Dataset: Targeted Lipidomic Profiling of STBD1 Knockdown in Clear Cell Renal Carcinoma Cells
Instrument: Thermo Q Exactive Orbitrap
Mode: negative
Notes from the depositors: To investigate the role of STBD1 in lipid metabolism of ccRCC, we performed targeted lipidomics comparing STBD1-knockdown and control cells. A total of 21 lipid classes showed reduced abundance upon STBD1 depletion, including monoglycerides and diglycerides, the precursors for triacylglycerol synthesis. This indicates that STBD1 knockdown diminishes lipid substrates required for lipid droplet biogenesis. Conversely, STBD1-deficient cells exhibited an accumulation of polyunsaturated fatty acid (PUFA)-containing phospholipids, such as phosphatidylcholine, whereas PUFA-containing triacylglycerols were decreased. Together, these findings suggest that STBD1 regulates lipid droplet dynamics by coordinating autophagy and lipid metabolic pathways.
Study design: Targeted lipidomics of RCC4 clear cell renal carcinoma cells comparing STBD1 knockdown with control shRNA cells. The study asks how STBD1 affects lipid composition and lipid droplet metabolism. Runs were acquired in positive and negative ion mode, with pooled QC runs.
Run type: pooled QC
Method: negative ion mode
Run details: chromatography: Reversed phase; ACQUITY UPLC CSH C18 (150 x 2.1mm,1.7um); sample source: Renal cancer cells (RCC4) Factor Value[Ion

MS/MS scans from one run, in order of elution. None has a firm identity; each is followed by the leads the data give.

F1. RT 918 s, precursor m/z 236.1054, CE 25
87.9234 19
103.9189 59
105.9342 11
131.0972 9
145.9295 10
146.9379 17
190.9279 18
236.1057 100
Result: Likely inorganic or metal-containing ion. Estimated probability 0.80. The spectrum may be mixed.

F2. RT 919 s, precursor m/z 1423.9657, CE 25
78.9569 41
152.9950 96 C3H6O5P-
253.2172 100 C16H29O2-
269.0583 29 C12H14O5P-
279.2331 89 C18H31O2-
281.2474 53
331.1752 27
376.2567 32
415.2265 40
498.2994 29 C30H42O6-•
563.8700 32
720.1523 33
811.8903 35
Result: Ion C79H141O17P2-, likely [M-H]- of C79H142O17P2; structure open. Likely class: Glycerophospholipids. Estimated probability 0.77.

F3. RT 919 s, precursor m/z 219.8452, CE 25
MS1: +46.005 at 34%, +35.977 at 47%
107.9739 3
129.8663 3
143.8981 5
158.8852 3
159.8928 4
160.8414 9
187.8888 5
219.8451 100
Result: Likely inorganic or metal-containing ion. Estimated probability 0.80.

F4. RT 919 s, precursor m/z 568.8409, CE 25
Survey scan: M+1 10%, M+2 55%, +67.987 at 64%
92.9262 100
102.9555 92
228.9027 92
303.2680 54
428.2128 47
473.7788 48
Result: Likely inorganic or metal-containing ion. This scan alone may not settle the call. Estimated probability 0.78.

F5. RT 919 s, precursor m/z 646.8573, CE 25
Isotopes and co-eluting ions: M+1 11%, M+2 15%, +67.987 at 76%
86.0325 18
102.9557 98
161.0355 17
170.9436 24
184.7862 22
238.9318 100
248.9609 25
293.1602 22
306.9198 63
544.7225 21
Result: Likely inorganic or metal-containing ion. Estimated probability 0.80.

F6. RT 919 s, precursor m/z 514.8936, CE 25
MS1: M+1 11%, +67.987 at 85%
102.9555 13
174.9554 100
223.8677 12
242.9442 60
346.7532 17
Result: Likely inorganic or metal-containing ion. Estimated probability 0.65.

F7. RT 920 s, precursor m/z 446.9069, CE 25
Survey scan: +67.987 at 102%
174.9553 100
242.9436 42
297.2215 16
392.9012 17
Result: Likely inorganic or metal-containing ion. Estimated probability 0.65.

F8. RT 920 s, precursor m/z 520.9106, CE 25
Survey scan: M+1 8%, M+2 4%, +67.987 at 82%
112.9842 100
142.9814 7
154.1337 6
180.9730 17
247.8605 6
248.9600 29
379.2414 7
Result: Likely inorganic or metal-containing ion. Estimated probability 0.80.

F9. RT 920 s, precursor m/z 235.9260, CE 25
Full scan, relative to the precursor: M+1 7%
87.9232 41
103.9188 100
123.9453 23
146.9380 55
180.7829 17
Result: Likely inorganic or metal-containing ion. Estimated probability 0.65.

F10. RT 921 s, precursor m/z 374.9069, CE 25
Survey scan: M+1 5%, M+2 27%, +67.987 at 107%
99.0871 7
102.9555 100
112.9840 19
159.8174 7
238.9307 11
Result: Likely salt cluster ion: C5H5O10ClNa5-. This scan alone may not settle the call. Estimated probability 0.95.

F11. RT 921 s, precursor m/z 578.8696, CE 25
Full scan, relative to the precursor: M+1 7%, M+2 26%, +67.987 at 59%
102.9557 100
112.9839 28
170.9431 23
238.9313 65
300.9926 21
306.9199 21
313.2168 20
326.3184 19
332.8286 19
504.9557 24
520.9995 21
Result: Likely inorganic or metal-containing ion. Estimated probability 0.80.

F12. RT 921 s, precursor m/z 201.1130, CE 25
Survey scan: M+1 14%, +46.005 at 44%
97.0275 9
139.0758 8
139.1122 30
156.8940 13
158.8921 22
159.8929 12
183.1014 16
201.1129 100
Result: Ion formula probably C10H17O4-. This scan alone may not settle the call.

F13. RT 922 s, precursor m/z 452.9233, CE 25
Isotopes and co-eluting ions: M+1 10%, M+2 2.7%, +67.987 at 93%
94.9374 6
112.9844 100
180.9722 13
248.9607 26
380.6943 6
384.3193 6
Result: Likely inorganic or metal-containing ion. Estimated probability 0.80.

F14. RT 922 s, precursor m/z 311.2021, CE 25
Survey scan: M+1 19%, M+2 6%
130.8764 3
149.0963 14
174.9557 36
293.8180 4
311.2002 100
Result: Ion formula probably C21H27O2-. This scan alone may not settle the call.

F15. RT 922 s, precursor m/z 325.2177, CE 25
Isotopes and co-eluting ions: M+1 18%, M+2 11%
134.8463 5
149.0965 8 C10H13O-
163.1121 6 C11H15O-
191.7777 4
325.2174 100 C22H29O2- (precursor)
Result: Ion formula probably C22H29O2-. Estimated probability 0.88.

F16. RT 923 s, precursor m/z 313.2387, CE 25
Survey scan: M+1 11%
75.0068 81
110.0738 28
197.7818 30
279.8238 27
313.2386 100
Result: Ion formula C18H33O4-; adduct and structure open. This scan alone may not settle the call.

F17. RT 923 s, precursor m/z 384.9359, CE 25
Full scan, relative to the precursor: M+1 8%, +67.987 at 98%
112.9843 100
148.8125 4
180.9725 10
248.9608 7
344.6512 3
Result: Likely salt cluster ion: C6O6F9Na2-. Estimated probability 0.96.

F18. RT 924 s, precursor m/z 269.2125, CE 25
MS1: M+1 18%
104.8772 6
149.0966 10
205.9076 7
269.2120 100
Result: Ion formula probably C16H29O3-. This scan alone may not settle the call.

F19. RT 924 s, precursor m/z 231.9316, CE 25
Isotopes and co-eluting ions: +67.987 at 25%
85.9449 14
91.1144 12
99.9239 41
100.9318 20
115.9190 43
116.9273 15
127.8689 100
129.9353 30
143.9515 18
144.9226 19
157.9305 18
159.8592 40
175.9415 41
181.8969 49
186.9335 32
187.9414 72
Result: Likely inorganic or metal-containing ion. Estimated probability 0.80.
